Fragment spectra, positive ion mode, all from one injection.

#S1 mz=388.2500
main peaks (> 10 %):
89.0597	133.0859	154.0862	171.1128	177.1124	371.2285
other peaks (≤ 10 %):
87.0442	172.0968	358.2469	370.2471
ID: Small ions: 89.0597 C4H9O2+, 87.0442 C4H7O2+. Often a marker: 89.0597 (polyethylene glycol unit); isomers are possible. Retention 22 s.

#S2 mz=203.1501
main peaks (> 10 %):
86.0601 [C4H8NO+]	98.0601 [C5H8NO+]	158.0927 [C6H12N3O2+]	171.0628
other peaks (≤ 10 %):
102.0912 [C5H12NO+]	128.0707 [C6H10NO2+]	140.0705	142.0863 [C7H12NO2+]	158.0811	186.0760
ID: Tentative composition C8H19N4O2+. Retention 23 s.

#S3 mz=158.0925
main peaks (> 10 %):
86.0601 [C4H8NO+]	98.0601 [C5H8NO+]	125.0025
other peaks (≤ 10 %):
55.9349	70.0654 [C4H8N+]	97.0076	106.9919	111.9683	128.9507	146.9613
ID: Likely formula C6H11N3O2 ([M+H]+, ion C6H12N3O2+). Retention 23 s.

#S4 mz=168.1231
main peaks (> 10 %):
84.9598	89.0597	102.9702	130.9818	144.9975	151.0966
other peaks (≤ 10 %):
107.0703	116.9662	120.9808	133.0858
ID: [M+NH4]+ of C6H14O4; best candidate, uncertain: Triethylene glycol, OCCOCCOCCO. Much of the strong signal is not assigned to this ion. Retention 24 s.

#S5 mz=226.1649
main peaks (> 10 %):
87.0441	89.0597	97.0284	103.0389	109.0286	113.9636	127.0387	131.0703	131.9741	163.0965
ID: Ion formula C9H24NO5+; adduct and structure open. This scan alone may not settle the call. Retention 25 s.

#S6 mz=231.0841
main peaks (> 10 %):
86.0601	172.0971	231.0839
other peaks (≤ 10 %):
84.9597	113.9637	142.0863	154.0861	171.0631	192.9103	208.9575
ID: Tentative composition C8H16NaO6+. This scan alone may not settle the call. Retention 25 s.

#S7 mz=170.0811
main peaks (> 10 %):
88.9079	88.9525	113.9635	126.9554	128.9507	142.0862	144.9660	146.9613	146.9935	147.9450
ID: Tentative composition C8H12NO3+. Much of the strong signal is not assigned to this ion. Retention 25 s.

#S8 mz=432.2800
main peaks (> 10 %):
89.0597 [C4H9O2+ (*CCOCCO)]	133.0859	154.0866 [C8H12NO2+]	171.1126	177.1118 [C8H17O4+ (*CCOCCOCCOCCO)]	415.2530 [C18H39O10+]
other peaks (≤ 10 %):
87.0441 [C4H7O2+]	172.0963 [C8H14NO3+]	186.1123	221.1374
ID: Likely Nonaethylene glycol, OCCOCCOCCOCCOCCOCCOCCOCCOCCO (C18H38O10, [M+NH4]+). Retention 25 s.
Possible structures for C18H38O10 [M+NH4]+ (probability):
- 0.86 Nonaethylene glycol, OCCOCCOCCOCCOCCOCCOCCOCCOCCO
- 0.14 not listed

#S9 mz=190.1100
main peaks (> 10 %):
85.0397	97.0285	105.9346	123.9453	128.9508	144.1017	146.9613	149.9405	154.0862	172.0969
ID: No confident match or formula. Retention 26 s.

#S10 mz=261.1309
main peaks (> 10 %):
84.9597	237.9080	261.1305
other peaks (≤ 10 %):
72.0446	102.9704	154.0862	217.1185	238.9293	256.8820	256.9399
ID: Ion formula C10H22NaO6+; adduct and structure open. Another ion of the same compound would help confirm this. Retention 27 s.

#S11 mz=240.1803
main peaks (> 10 %):
73.0286 [C3H5O2+]	89.0597 [C4H9O2+]	133.0859	195.1227 [C8H19O5+]
other peaks (≤ 10 %):
90.0630	103.0390	107.0703 [C4H11O3+]	151.0966 [C6H15O4+]	177.1124 [C8H17O4+]	196.1262
ID: [M+NH4]+ of C10H22O5; best candidate, uncertain: 3,6,9,12-Tetraoxatetradecan-1-ol, CCOCCOCCOCCOCCO. Retention 27 s.
Possible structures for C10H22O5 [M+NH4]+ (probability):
- 0.54 3,6,9,12-Tetraoxatetradecan-1-ol, CCOCCOCCOCCOCCO
- 0.46 not listed

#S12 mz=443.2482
main peaks (> 10 %):
73.0287 [C3H5O2+]	89.0597 [C4H9O2+]	133.0858
other peaks (≤ 10 %):
87.0440 [C4H7O2+]	117.0548	154.0861	177.1120 [C8H17O4+]	348.3676	392.4441	427.1979
ID: Likely formula C19H38O11 ([M+H]+, ion C19H39O11+). Retention 29 s.
Possible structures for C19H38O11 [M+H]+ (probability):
- 0.17 O=COCCOCCOCCOCCOCCOCCOCCOCCOCCO (in silico)
- 0.05 O=C(O)CCOCCOCCOCCOCCOCCOCCOCCOCCO
- 0.78 not listed

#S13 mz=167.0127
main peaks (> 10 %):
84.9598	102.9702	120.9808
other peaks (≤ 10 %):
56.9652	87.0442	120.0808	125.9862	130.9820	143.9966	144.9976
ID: Reads as inorganic or metal-containing ion. Retention 29 s.

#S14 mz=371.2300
main peaks (> 10 %):
73.0286 [C3H5O2+]	89.0597 [C4H9O2+]	133.0859	177.1121 [C8H17O4+]
other peaks (≤ 10 %):
87.0441 [C4H7O2+]	107.0702	131.0703	283.1748	327.2016 [C14H31O8+]	371.2297 [C16H35O9+ (precursor)]
ID: Likely Octaethylene glycol, OCCOCCOCCOCCOCCOCCOCCOCCO or a close isomer (C16H34O9, [M+H]+). Retention 30 s.
Possible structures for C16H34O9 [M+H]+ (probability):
- 0.46 Octaethylene glycol, OCCOCCOCCOCCOCCOCCOCCOCCO
- 0.54 not listed

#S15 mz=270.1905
main peaks (> 10 %):
84.9598	87.0442 [C4H7O2+]	175.0964 [C8H15O4+]
other peaks (≤ 10 %):
89.0596 [C4H9O2+]	131.0702 [C6H11O3+]	133.0855	193.1072 [C8H17O5+]	206.8920	238.1654	246.8820
ID: Tentative composition C11H28NO6+. Retention 33 s.

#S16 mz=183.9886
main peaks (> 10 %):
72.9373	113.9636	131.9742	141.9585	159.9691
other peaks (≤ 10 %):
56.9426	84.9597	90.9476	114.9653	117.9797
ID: Reads as inorganic or metal-containing ion. Retention 33 s.

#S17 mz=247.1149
main peaks (> 10 %):
215.0891 [C8H16NaO5+]	224.9273	247.1150 [C9H20NaO6+ (precursor)]
other peaks (≤ 10 %):
84.9597	124.0868	201.9325	216.0920	219.9433
ID: Tentative composition C9H20NaO6+. Retention 34 s.

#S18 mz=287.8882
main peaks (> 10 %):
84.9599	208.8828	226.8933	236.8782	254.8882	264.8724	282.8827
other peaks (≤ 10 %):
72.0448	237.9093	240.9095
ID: Reads as inorganic or metal-containing ion. Retention 35 s.

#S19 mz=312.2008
main peaks (> 10 %):
73.0286 [C3H5O2+]	84.9598	89.0597 [C4H9O2+]	133.0858	192.9106	220.9061	239.1491 [C10H23O6+]	248.9005	266.9111	312.2007 [C13H30NO7+ (precursor)]
ID: Likely formula C13H26O7 ([M+NH4]+, ion C13H30NO7+). Retention 35 s.
Possible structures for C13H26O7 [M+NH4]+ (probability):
- 0.17 O=CCCOCCOCCOCCOCCOCCO (in silico)
- 0.06 OCCOCCOCCOCCOCCOCC1CO1
- 0.77 not listed

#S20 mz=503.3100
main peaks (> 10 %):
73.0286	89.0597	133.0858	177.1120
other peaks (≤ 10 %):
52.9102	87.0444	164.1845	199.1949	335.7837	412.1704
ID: Small ions: 89.0597 C4H9O2+, 87.0444 C4H7O2+, 73.0286 C3H5O2+. Often a marker: 89.0597 (polyethylene glycol unit); isomers are possible. Ranked ion formulas (unconfirmed): C28H43N2O6+ 0.10. Retention 35 s.

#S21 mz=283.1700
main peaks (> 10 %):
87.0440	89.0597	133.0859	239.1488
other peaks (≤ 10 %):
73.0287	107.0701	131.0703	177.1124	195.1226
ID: Small ions: 89.0597 C4H9O2+, 87.0440 C4H7O2+, 73.0287 C3H5O2+. Often a marker: 89.0597 (polyethylene glycol unit); isomers are possible. Retention 36 s.

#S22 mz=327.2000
main peaks (> 10 %):
73.0286 [C3H5O2+]	87.0441 [C4H7O2+]	89.0597 [C4H9O2+ (*CCOCCO)]	133.0858	177.1123 [C8H17O4+ (*CCOCCOCCOCCO)]	283.1744 [C12H27O7+]
other peaks (≤ 10 %):
90.0631	107.0704	239.1488	327.1997 [C14H31O8+ (precursor)]
ID: Likely heptaethylene glycol, OCCOCCOCCOCCOCCOCCOCCO (C14H30O8, [M+H]+). Retention 36 s.
Possible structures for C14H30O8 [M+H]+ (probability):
- 0.74 heptaethylene glycol, OCCOCCOCCOCCOCCOCCOCCO
- 0.26 not listed

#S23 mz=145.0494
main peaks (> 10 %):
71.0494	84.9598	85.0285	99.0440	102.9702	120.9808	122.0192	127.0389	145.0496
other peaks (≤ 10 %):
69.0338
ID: Tentative composition C6H9O4+. Much of the strong signal is not assigned to this ion. Retention 37 s.

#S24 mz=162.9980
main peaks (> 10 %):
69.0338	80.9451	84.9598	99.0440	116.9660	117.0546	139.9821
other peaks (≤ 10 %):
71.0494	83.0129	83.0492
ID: Reads as inorganic or metal-containing ion. This scan alone may not settle the call. Retention 38 s.

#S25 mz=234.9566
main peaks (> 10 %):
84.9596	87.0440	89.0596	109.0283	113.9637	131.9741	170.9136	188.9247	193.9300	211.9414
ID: Reads as inorganic or metal-containing ion. Retention 38 s.

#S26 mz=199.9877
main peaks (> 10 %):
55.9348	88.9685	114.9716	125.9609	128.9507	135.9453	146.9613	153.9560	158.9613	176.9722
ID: Reads as inorganic or metal-containing ion. Retention 39 s.

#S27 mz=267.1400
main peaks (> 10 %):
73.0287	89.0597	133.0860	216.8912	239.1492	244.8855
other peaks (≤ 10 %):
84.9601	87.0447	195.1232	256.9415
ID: Small ions: 89.0597 C4H9O2+, 87.0447 C4H7O2+, 73.0287 C3H5O2+. Often a marker: 89.0597 (polyethylene glycol unit); isomers are possible. Retention 41 s.

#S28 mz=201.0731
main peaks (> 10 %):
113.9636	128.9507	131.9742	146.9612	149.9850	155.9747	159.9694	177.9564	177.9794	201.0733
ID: Ion formula C7H14NaO5+; adduct and structure open. Another ion of the same compound would help confirm this. Much of the strong signal is not assigned to this ion. Retention 41 s.

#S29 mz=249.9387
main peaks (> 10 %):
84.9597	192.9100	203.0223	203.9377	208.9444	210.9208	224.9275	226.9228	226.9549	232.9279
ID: Reads as inorganic or metal-containing ion. Retention 43 s.

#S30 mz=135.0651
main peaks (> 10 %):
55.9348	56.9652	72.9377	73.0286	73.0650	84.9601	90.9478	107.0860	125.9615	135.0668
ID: Likely formula C5H10O4 ([M+H]+, ion C5H11O4+). Retention 43 s.

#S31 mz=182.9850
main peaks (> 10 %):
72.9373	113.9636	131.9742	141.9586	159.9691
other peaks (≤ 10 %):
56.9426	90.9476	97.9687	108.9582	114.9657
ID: Reads as inorganic or metal-containing ion. Retention 44 s.

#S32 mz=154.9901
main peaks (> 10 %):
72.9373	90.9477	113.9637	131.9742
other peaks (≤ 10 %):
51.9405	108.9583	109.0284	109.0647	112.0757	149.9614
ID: Reads as inorganic or metal-containing ion. Retention 44 s.

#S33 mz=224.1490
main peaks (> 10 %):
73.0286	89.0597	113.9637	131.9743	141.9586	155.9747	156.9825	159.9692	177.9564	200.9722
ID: Tentative composition C9H22NO5+. Much of the strong signal is not assigned to this ion. Retention 46 s.

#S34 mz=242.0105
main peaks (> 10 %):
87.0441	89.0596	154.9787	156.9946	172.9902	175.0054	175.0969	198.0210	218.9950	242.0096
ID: Likely iron adduct ion: FeC8H12NO4+. Retention 46 s.

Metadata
Source given for the study: environmental samples
Instrument: Q Exactive
Preparation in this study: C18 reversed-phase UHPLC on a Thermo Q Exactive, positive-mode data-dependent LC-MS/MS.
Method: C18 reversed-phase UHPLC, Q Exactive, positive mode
Study: EMP 500 Metabolomics
Repository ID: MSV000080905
